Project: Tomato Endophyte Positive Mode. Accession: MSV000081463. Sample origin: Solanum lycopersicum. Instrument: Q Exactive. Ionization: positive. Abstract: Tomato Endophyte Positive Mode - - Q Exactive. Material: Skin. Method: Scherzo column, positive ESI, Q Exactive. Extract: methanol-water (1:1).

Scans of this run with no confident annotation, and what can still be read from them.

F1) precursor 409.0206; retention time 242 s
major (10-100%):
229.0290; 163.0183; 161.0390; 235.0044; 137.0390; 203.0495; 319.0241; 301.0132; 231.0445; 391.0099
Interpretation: Likely metal adduct ion. Confidence 0.76.

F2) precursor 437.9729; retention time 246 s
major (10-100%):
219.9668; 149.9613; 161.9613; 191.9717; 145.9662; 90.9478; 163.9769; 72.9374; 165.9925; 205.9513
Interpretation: Likely inorganic or metal-containing ion. Confidence 0.80.

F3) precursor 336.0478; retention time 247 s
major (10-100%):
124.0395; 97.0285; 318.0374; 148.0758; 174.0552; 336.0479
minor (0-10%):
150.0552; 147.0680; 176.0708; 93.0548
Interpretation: [M+H]+ of C11H14NO9P; best candidate, uncertain: nicotinate mononucleotide, O=C([O-])c1ccc[n+](C2OC(COP(=O)(O)O)C(O)C2O)c1. Confidence 0.54.
Chance of each structure for C11H14NO9P [M+H]+: 54% nicotinate mononucleotide, O=C([O-])c1ccc[n+](C2OC(COP(=O)(O)O)C(O)C2O)c1 | 4% O=C(O)c1cccc[n+]1C1OC(COP(=O)([O-])O)C(O)C1O | 42% other
Annotated peaks: m/z 93.0548 C3H9O3+ | m/z 97.0285 C5H5O2+ | m/z 124.0395 C6H6NO2+ | m/z 148.0758 C9H10NO+ loss of C2H5O8P | m/z 150.0552 C8H8NO2+ loss of C3H7O7P | m/z 174.0552 C10H8NO2+ loss of CH7O7P | m/z 176.0708 C10H10NO2+ loss of CH5O7P | m/z 318.0374 C11H13NO8P+ loss of H2O | m/z 336.0479 C11H15NO9P+ precursor
